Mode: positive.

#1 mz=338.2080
LARGE, 30-100% | 167.155 [C10H19N2+] 195.149 [C11H19N2O+] 223.144 [C12H19N2O2+]
MEDIUM, 5-30% | 128.071 [C6H10NO2+] 144.102 [C7H14NO2+] 168.158 196.153 224.148 241.155 [C12H21N2O3+ (loss of C5H7NO)] 338.208 [precursor]
SMALL, 0-5% | 120.081 291.171 [C16H23N2O3+ (loss of CH5NO)]
Interpretation: Ion C17H28N3O4+, likely [M+H]+ of C17H27N3O4; structure open. Class: Carboxylic acids and derivatives. Elutes at 150 s.

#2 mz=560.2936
LARGE, 30-100% | 143.118 [C7H15N2O+] 148.061 [C5H10NO4+] 157.134 [C8H17N2O+] 215.139 [C10H19N2O3+] 217.082 [C8H13N2O5+] 225.124 [C11H17N2O3+] 243.134 [C11H19N2O4+] 245.077 [C9H13N2O6+] 300.156 [C13H22N3O5+]
MEDIUM, 5-30% | 102.055 [C4H8NO2+] 129.102 130.050 [C5H8NO3+] 132.102 [C6H14NO2+] 171.113 [C8H15N2O2+] 185.129 [C9H17N2O2+] 186.088 [C7H12N3O3+] 197.128 [C10H17N2O2+] 199.072 [C8H11N2O4+] 201.124 [C9H17N2O3+] 229.119 [C10H17N2O4+] 230.114 [C9H16N3O4+] 254.150 [C12H20N3O3+] 261.145 [C11H21N2O5+] 312.155 [C14H22N3O5+] 316.114 [C12H18N3O7+] 358.162 [C15H24N3O7+] 367.235 [C18H31N4O4+] 376.172 [C15H26N3O8+]
Interpretation: Ion formula probably C24H42N5O10+. The call may need more than this one scan. Elutes at 152 s.

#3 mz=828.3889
LARGE, 30-100% | 472.218 [C22H34NO10+] 546.256 679.321 697.332 828.389 [precursor]
MEDIUM, 5-30% | 127.087 [C6H11N2O+] 155.082 [C7H11N2O2+] 171.077 [C7H11N2O3+] 226.119 [C10H16N3O3+] 244.093 [C9H14N3O5+] 245.114 [C10H17N2O5+] 268.130 283.141 [C12H19N4O4+] 285.157 318.145 [C16H20N3O4+] 343.162 [C14H23N4O6+] 362.183 [C17H24N5O4+] 380.194 415.198 444.225 473.224 493.241 547.261 550.263 603.278 [C28H39N6O9+] 669.336 680.321 698.334
Interpretation: Ion C38H54N9O12+, likely [M+H]+ of C38H53N9O12; structure open. Elutes at 152 s.

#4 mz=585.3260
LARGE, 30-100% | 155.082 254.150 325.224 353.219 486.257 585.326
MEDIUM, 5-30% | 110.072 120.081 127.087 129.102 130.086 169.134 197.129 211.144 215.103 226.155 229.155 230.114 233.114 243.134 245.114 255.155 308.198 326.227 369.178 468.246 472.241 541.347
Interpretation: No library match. Ranked ion formulas (unconfirmed): C26H45N6O9+ 0.17. Low-mass fragments fit 169.134 C9H17N2O+, 155.082 C7H11N2O2+, 130.086 C6H12NO2+, 127.087 C6H11N2O+, 110.072 C5H8N3+. Elutes at 152 s.

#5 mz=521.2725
LARGE, 30-100% | 477.283 [C23H37N6O5+ (loss of CO2)]
MEDIUM, 5-30% | 141.102 [C7H13N2O+] 183.124 [C8H15N4O+] 259.108 [C14H15N2O3+] 286.119 [C15H16N3O3+] 301.166 [C16H21N4O2+] 321.181 [C17H25N2O4+] 364.199 [C17H26N5O4+] 418.234 [C22H32N3O5+] 460.256 [C23H34N5O5+ (loss of CH3NO2)] 478.286 521.273 [precursor]
SMALL, 0-5% | 112.087 120.081 129.102 136.076 140.082 166.098 231.113 [C13H15N2O2+] 258.124 259.144 329.162 [C17H21N4O3+] 346.188 [C17H24N5O3+] 347.172 362.183 [C17H24N5O4+] 365.202 390.202
Interpretation: Ion formula probably C24H37N6O7+. Elutes at 153 s.

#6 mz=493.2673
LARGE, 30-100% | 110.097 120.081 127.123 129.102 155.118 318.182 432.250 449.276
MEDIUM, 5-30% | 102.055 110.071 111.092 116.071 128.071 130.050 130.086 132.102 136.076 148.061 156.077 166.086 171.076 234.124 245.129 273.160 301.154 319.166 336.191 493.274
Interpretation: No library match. Formula: undetermined. Low-mass fragments fit 171.076 C7H11N2O3+, 166.086 C9H12NO2+, 156.077 C6H10N3O2+, 155.118 C8H15N2O+, 148.061 C5H10NO4+, 136.076 C8H10NO+, 132.102 C6H14NO2+, 130.086 C6H12NO2+, 130.050 C5H8NO3+, 128.071 C6H10NO2+, 127.123 C7H15N2+, 116.071 C5H10NO2+, 111.092 C6H11N2+, 110.097 C7H12N+, 110.071 C5H8N3+, 102.055 C4H8NO2+. Elutes at 153 s.

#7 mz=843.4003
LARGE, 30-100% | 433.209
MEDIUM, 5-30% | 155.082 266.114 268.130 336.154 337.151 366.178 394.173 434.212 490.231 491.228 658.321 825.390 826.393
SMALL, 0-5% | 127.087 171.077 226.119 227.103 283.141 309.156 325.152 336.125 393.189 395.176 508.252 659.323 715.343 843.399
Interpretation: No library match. Formula: undetermined. Neutral losses: H2O to 825.390. Low-mass fragments fit 155.082 C7H11N2O2+. Elutes at 153 s.

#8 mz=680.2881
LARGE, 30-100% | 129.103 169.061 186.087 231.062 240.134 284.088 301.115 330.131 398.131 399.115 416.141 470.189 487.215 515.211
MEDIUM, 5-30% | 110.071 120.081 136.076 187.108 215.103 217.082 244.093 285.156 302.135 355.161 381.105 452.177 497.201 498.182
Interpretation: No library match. Formula: undetermined. Low-mass fragments fit 169.061 C7H9N2O3+, 136.076 C8H10NO+, 110.071 C5H8N3+. Elutes at 153 s.

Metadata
Source: Bacillus sp. BK100
MS platform: Q Exactive
Preparation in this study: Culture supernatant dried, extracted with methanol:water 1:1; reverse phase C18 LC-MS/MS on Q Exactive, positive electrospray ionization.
Extract: methanol-water (1:1)
Strain: Bacillus sp. BK100
Method: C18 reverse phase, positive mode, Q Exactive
Medium: R2A
Material: culture supernatant
Project: Populus trees 153 microbial isolates
